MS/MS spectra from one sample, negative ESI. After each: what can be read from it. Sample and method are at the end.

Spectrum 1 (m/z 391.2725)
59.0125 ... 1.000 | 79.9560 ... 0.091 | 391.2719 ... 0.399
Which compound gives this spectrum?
Composition C20H40NO4S-; not identified further. What was isolated is the M+1 isotope of that ion. The spectrum may be mixed. tR 106 s. Collision energy 40.

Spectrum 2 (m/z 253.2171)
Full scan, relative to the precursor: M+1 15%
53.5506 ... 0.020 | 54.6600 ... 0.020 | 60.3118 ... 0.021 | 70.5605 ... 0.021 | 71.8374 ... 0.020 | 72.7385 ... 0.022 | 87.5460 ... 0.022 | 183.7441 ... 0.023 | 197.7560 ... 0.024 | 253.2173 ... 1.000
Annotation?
Ion formula probably C16H29O2-. This scan alone may not settle the call. tR 108 s. Collision energy 40.

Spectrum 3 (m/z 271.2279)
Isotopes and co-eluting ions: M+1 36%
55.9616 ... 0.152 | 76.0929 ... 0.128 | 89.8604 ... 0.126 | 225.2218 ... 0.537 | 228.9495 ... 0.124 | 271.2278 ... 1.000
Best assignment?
Ion formula probably C16H31O3-. Likely class: Fatty Acyls. Estimated probability 0.77. tR 108 s. Collision energy 40.
Peaks: m/z 225.2218 C15H29O-; m/z 271.2278 C16H31O3- (precursor)

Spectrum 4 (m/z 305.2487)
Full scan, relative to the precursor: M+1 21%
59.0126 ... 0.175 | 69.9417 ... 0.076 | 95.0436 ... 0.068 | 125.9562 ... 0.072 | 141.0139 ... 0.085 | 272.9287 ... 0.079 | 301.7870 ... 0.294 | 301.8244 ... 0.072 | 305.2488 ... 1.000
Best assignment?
Ion formula probably C20H33O2-. This scan alone may not settle the call. tR 109 s. Collision energy 40.

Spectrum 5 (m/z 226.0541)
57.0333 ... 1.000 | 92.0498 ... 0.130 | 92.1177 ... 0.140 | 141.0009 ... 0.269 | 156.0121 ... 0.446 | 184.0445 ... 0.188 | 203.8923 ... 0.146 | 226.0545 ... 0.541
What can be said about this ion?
Composition C10H12NO3S-; not identified further. tR 109 s. Collision energy 40.

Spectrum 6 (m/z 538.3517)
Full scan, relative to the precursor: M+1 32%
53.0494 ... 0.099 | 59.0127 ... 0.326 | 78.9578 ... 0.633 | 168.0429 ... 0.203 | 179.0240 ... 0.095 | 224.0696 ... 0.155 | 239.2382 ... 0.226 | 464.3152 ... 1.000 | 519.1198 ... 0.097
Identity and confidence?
A weak lead: LPC O-16:1, C24H50NO6P, [M+CH3COO]-. Estimated probability 0.58. tR 110 s. Collision energy 40.
Peaks: m/z 168.0429 C4H11NO4P-; m/z 224.0696 C7H15NO5P-; m/z 239.2382 C16H31O-; m/z 464.3152 C23H47NO6P-

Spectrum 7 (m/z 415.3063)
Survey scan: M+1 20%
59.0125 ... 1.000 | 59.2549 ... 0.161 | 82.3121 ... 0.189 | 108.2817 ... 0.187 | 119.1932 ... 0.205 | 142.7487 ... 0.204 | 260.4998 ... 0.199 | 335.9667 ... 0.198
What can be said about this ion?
Ion formula probably C23H43O6-. This scan alone may not settle the call. Much of the strong signal is not assigned to this ion. tR 111 s. Collision energy 40.

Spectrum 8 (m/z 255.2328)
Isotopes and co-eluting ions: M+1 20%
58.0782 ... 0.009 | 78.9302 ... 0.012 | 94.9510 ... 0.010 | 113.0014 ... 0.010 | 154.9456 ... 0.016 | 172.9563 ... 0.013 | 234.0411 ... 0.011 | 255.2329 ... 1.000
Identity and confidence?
Ion formula probably C16H31O2-. This scan alone may not settle the call. tR 111 s. Collision energy 40.

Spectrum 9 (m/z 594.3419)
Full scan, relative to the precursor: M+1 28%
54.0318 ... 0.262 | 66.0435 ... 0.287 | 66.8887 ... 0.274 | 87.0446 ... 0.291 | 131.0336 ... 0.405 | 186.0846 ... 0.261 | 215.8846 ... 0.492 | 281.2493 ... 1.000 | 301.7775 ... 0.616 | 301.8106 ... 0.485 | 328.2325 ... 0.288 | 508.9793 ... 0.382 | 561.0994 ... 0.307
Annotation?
Ion formula probably C28H53NO10P-. Much of the strong signal is not assigned to this ion. tR 111 s. Collision energy 40.

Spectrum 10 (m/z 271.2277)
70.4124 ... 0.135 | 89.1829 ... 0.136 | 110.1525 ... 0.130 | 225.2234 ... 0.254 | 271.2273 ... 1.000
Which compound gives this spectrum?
Ion formula probably C16H31O3-. This scan alone may not settle the call. tR 113 s. Collision energy 40.

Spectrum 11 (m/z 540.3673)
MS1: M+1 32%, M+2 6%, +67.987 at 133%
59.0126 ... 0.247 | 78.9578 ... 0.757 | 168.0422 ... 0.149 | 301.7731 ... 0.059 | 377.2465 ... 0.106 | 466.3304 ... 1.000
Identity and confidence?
A weak lead: PC O-16:0, C24H52NO6P, [M+CH3COO]-. Estimated probability 0.61. tR 114 s. Collision energy 40.
Peaks: m/z 168.0422 C4H11NO4P-; m/z 377.2465 C19H38O5P-; m/z 466.3304 C23H49NO6P-

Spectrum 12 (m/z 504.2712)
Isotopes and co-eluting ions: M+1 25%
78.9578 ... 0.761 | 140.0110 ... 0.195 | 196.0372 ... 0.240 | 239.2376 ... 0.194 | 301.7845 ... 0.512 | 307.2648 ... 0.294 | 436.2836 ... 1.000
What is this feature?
Ion formula probably C22H44NNaO8P-. Another ion of the same compound would help confirm this. Estimated probability 0.52. tR 114 s. Collision energy 40.
Peaks: m/z 239.2376 C16H31O-; m/z 307.2648 C20H35O2-; m/z 436.2836 C21H43NO6P-

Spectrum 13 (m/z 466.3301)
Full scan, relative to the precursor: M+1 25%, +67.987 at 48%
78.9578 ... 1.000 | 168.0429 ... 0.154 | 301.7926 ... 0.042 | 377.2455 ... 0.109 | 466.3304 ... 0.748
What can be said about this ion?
C23H49NO6P-; most likely C23H50NO6P as [M-H]-. No structure assigned. tR 115 s. Collision energy 40.

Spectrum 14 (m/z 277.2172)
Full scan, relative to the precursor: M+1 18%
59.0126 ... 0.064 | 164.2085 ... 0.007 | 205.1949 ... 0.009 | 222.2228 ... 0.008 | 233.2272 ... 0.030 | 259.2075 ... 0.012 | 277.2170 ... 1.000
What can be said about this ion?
Composition C18H29O2-; not identified further. This scan alone may not settle the call. tR 115 s. Collision energy 40.

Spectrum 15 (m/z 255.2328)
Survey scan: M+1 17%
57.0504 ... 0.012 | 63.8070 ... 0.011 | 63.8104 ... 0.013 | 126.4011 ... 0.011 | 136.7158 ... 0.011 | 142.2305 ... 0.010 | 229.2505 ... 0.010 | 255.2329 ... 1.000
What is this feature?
Ion formula probably C16H31O2-. This scan alone may not settle the call. tR 116 s. Collision energy 40.

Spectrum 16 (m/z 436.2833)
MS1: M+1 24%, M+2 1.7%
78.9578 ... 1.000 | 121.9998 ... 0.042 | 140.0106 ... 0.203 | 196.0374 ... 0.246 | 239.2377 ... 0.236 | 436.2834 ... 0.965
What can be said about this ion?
Composition C21H43NO6P-; not identified further. This scan alone may not settle the call. tR 117 s. Collision energy 40.

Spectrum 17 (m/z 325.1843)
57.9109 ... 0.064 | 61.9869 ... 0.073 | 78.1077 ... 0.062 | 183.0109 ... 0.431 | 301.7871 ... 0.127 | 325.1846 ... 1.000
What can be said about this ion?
Ion formula probably C18H29O3S-. This scan alone may not settle the call. The spectrum may be mixed. tR 118 s. Collision energy 40.

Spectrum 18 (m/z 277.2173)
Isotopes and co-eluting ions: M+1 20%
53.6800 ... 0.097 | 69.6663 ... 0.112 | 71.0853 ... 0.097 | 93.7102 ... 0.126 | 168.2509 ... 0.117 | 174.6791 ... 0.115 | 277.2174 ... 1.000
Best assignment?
Ion formula probably C18H29O2-. This scan alone may not settle the call. tR 119 s. Collision energy 40.

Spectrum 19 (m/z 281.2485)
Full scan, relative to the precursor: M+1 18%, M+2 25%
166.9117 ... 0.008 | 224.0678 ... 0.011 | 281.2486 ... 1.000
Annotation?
Ion formula probably C18H33O2-. This scan alone may not settle the call. tR 120 s. Collision energy 40.

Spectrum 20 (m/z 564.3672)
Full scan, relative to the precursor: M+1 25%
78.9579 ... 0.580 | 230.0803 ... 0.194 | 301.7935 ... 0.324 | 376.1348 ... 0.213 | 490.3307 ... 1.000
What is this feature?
A weak lead: LPC O-18:2, C26H52NO6P, [M+CH3COO]-. Estimated probability 0.60. tR 120 s. Collision energy 40.
Peaks: m/z 230.0803 C6H17NO6P-; m/z 490.3307 C25H49NO6P-

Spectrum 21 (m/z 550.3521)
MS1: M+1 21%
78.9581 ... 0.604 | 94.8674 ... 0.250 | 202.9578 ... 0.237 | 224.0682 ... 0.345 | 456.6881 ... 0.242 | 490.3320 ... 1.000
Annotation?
Ion formula probably C27H53NO8P-. This scan alone may not settle the call. tR 121 s. Collision energy 40.

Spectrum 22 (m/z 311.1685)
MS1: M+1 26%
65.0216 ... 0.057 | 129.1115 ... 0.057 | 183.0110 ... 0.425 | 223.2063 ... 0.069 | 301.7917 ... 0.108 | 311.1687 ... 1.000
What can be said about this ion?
C17H27O3S-; most likely C17H28O3S as [M-H]-. No structure assigned. Likely class: Benzene and substituted derivatives. This scan alone may not settle the call. Estimated probability 0.92. tR 123 s. Collision energy 40.
Candidates for C17H28O3S [M-H]-, with the chance of each: 4-undecan-3-ylbenzenesulfonic acid, CCCCCCCCC(CC)c1ccc(S(=O)(=O)O)cc1 0.12; 4-undecan-6-ylbenzenesulfonic acid, CCCCCC(CCCCC)c1ccc(S(=O)(=O)O)cc1 0.10; C11-LAS, CCCCCCC(CCCC)c1ccc(S(=O)(=O)O)cc1 0.06; 4-undecan-2-ylbenzenesulfonic acid, CCCCCCCCCC(C)c1ccc(S(=O)(=O)O)cc1 0.06; other 0.66
Peaks: m/z 183.0110 C8H7O3S-; m/z 223.2063 C15H27O-; m/z 311.1687 C17H27O3S- (precursor)

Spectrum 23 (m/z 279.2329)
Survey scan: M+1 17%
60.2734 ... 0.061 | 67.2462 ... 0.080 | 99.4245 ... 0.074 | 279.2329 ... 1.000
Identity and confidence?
Ion formula probably C18H31O2-. This scan alone may not settle the call. tR 123 s. Collision energy 40.

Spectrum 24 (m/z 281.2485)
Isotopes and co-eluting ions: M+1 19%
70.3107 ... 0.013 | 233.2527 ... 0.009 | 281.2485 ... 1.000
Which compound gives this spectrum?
Ion formula probably C18H33O2-. This scan alone may not settle the call. tR 124 s. Collision energy 40.

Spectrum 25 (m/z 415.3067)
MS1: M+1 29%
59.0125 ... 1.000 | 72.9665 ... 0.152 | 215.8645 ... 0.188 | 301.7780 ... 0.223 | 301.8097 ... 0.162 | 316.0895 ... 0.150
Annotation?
Ion formula probably C23H43O6-. This scan alone may not settle the call. tR 125 s. Collision energy 40.

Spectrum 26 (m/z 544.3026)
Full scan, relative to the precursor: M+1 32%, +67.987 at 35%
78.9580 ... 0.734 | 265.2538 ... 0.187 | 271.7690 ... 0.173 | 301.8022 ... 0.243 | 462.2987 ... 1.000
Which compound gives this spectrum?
Ion formula probably C31H43O8-. What was isolated is the M+1 isotope of that ion. tR 125 s. Collision energy 40.

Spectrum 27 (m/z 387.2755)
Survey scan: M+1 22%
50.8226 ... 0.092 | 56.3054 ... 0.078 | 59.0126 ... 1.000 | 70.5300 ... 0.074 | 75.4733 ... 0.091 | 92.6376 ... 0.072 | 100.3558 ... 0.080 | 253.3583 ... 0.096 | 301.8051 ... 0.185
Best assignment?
Ion formula probably C21H39O6-. This scan alone may not settle the call. tR 127 s. Collision energy 40.

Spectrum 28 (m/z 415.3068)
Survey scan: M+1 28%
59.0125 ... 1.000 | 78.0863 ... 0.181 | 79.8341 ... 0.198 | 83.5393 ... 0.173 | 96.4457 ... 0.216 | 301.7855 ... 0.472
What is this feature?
Ion formula probably C23H43O6-. This scan alone may not settle the call. Much of the strong signal is not assigned to this ion. tR 129 s. Collision energy 40.

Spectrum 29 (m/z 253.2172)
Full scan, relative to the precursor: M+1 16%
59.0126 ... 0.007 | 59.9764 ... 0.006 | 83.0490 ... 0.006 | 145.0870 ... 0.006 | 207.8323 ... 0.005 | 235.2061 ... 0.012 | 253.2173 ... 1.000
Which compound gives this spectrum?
Ion formula probably C16H29O2-. This scan alone may not settle the call. tR 130 s. Collision energy 40.

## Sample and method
Source: Homo sapiens
Mass spectrometer: Thermo Q Exactive HF hybrid Orbitrap
Time: 4 days
Material: A549 cells
Strain: A549
Treatment: mock infection (DMEM only)
Dataset: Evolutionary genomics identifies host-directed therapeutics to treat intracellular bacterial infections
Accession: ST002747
